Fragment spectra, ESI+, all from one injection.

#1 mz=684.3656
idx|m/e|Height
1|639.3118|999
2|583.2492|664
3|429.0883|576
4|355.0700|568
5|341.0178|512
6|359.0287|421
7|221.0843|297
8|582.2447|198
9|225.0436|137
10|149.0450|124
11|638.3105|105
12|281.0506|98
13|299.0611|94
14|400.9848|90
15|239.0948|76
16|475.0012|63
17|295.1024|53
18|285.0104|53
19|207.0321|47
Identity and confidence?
Reads as siloxane background ion. Confidence 0.95. tR 1373 s.

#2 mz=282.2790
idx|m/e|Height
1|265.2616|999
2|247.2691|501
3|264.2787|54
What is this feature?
Best ion formula, uncertain: C18H36NO+. Much of the strong signal is not assigned to this ion. tR 1409 s.

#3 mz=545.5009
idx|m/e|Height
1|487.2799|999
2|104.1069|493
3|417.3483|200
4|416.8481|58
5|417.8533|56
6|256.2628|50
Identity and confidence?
Best ion formula, uncertain: C33H66N2NaO2+. This ion alone may not settle the call. Much of the strong signal is not assigned to this ion. tR 1425 s.

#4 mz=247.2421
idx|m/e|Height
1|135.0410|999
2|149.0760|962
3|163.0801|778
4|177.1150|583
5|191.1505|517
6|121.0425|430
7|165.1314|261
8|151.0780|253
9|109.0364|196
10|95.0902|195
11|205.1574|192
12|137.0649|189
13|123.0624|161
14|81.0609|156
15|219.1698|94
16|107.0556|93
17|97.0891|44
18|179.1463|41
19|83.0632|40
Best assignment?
Ion formula C18H31+; adduct and structure open. A better scan would help confirm this. Much of the strong signal is not assigned to this ion. tR 1451 s.

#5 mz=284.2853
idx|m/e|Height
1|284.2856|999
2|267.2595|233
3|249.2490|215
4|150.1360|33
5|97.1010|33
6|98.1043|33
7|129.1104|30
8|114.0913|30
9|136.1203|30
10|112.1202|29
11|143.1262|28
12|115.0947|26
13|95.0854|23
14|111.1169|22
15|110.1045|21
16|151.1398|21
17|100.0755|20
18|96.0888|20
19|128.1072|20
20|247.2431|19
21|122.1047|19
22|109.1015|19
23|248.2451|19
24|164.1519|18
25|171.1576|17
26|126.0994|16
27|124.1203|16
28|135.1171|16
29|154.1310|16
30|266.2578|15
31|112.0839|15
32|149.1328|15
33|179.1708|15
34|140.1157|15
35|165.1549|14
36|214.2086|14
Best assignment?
Precursor loses NH3 to 267.2595, H2O + NH3 to 249.2490. tR 1454 s.

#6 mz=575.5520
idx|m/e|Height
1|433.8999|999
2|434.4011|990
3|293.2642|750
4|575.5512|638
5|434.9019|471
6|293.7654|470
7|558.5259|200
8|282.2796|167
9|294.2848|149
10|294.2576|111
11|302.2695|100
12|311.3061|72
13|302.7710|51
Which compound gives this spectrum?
Best ion formula, uncertain: C37H71N2O2+. A better scan would help confirm this. Much of the strong signal is not assigned to this ion. tR 1465 s.

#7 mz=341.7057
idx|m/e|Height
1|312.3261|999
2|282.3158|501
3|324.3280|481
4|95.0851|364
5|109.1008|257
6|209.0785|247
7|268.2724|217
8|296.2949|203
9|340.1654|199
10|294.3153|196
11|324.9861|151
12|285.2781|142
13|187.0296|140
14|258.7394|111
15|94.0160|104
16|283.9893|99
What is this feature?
Fragments with one fitting formula: 109.1008 C8H13+, 95.0851 C7H11+. tR 1489 s.

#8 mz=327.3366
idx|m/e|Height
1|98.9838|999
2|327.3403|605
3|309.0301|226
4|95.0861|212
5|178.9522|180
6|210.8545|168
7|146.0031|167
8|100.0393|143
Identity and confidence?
Ion formula C20H43N2O+; adduct and structure open. A better scan would help confirm this. tR 1508 s.

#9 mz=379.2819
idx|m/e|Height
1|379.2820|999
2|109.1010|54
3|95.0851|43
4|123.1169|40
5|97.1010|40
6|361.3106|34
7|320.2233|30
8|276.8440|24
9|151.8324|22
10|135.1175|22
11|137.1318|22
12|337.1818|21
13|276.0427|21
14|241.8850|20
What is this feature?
Probably MG 18:1, C21H40O4, as [M+Na]+. This ion alone may not settle the call. Confidence 0.86. tR 1517 s.
Peak assignments: 95.0851: C7H11+; 97.1010: C7H13+; 109.1010: C8H13+; 123.1169: C9H15+; 135.1175: C10H15+; 137.1318: C10H17+; 379.2820: C21H40NaO4+ (precursor)

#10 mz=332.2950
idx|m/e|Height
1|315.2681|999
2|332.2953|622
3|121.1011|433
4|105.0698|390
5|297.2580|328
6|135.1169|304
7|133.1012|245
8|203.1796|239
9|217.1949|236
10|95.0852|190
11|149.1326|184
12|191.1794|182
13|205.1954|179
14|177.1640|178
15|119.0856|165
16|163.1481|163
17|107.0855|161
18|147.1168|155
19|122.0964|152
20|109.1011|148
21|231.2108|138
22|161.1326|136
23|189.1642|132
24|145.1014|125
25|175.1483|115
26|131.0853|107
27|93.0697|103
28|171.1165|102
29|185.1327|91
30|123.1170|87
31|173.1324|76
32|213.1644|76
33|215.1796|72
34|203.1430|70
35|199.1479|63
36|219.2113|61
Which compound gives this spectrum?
Tentatively the lipid FA 22:4 amide (C22H37NO, [M+H]+). Confidence 0.67. tR 1544 s.
Peak assignments: 93.0697: C7H9+; 95.0852: C7H11+; 105.0698: C8H9+; 107.0855: C8H11+; 109.1011: C8H13+; 119.0856: C9H11+; 121.1011: C9H13+; 122.0964: C8H12N+; 123.1170: C9H15+; 131.0853: C10H11+; 133.1012: C10H13+; 135.1169: C10H15+; 145.1014: C11H13+; 147.1168: C11H15+; 149.1326: C11H17+; 161.1326: C12H17+; 163.1481: C12H19+; 171.1165: C13H15+; 173.1324: C13H17+; 175.1483: C13H19+; 177.1640: C13H21+; 189.1642: C14H21+; 191.1794: C14H23+; 203.1430: C14H19O+; 203.1796: C15H23+; 205.1954: C15H25+; 215.1796: C16H23+; 217.1949: C16H25+; 219.2113: C16H27+; 231.2108: C17H27+; 297.2580: C22H33+; 315.2681: C22H35O+; 332.2953: C22H38NO+ (precursor)

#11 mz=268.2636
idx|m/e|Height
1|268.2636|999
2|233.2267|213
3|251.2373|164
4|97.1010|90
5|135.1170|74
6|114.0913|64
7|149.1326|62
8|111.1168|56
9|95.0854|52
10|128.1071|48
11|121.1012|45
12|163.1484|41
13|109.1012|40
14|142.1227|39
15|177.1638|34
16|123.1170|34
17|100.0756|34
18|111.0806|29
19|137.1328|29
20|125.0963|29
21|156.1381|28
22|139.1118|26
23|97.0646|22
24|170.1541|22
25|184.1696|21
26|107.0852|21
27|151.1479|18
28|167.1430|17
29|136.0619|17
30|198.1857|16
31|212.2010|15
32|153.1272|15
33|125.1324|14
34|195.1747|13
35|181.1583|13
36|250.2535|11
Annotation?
Tentatively the lipid FA 17:1 amide (C17H33NO, [M+H]+). Confidence 0.57. tR 1552 s.
Peak assignments: 95.0854: C7H11+; 97.0646: C6H9O+; 97.1010: C7H13+; 100.0756: C5H10NO+; 107.0852: C8H11+; 109.1012: C8H13+; 111.0806: C7H11O+; 111.1168: C8H15+; 114.0913: C6H12NO+; 121.1012: C9H13+; 123.1170: C9H15+; 125.0963: C8H13O+; 125.1324: C9H17+; 128.1071: C7H14NO+; 135.1170: C10H15+; 137.1328: C10H17+; 139.1118: C9H15O+; 142.1227: C8H16NO+; 151.1479: C11H19+; 153.1272: C10H17O+; 156.1381: C9H18NO+; 167.1430: C11H19O+; 170.1541: C10H20NO+; 181.1583: C12H21O+; 184.1696: C11H22NO+; 195.1747: C13H23O+; 198.1857: C12H24NO+; 212.2010: C13H26NO+; 233.2267: C17H29+; 250.2535: C17H32N+; 251.2373: C17H31O+; 268.2636: C17H34NO+ (precursor)

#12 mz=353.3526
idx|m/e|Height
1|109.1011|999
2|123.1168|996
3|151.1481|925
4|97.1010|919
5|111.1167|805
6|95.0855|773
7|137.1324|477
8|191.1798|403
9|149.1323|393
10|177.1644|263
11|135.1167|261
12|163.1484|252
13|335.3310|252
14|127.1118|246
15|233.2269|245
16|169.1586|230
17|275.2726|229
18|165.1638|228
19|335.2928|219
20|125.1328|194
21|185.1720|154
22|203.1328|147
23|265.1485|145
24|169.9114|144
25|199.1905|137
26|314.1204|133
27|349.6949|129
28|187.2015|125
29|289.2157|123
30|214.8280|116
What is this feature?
Best ion formula, uncertain: C22H45N2O+. A better scan would help confirm this. Confidence 0.70. tR 1565 s.
Peak assignments: 95.0855: C7H11+; 97.1010: C7H13+; 109.1011: C8H13+; 111.1167: C8H15+; 123.1168: C9H15+; 125.1328: C9H17+; 127.1118: C8H15O+; 135.1167: C10H15+; 137.1324: C10H17+; 149.1323: C11H17+; 151.1481: C11H19+; 163.1484: C12H19+; 165.1638: C12H21+; 169.1586: C11H21O+; 177.1644: C13H21+; 191.1798: C14H23+; 275.2726: C20H35+

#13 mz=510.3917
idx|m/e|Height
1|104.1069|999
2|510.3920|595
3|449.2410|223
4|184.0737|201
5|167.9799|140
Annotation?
Tentatively the lipid LPC O-18:0 (C26H56NO6P, [M+H]+). Confidence 0.68. tR 1579 s.
Peak assignments: 104.1069: C5H14NO+; 184.0737: C5H15NO4P+; 510.3920: C26H57NO6P+ (precursor)

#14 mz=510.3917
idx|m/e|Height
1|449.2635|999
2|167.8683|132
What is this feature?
Ion formula C26H57NO6P+; adduct and structure open. A better scan would help confirm this. Much of the strong signal is not assigned to this ion. tR 1580 s.

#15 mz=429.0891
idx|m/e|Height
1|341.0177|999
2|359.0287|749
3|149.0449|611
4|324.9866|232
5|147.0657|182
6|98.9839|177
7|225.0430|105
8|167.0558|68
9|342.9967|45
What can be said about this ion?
Reads as siloxane background ion. Confidence 0.95. tR 1607 s.

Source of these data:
Species: Homo sapiens
Instrument: LTQ Orbitrap Velos
This injection: method: lipidomics, positive mode; time: 12 hours; treatment: icMERS-CoV infection; material: Calu-3 2B4 cells
Dataset: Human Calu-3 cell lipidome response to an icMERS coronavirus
